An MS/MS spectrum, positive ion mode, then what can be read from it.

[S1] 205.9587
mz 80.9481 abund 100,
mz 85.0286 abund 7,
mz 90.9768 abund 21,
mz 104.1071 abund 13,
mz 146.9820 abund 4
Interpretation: Unknown. RT = 0.3 min

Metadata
Sample origin: Homo sapiens
Acquired on: Q Exactive
Method: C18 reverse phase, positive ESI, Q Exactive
Time: day 6
Extract: ethanol-water (9:1)
Material: oral cavity swab
Tags: SEED, untargeted metabolomics, fecal
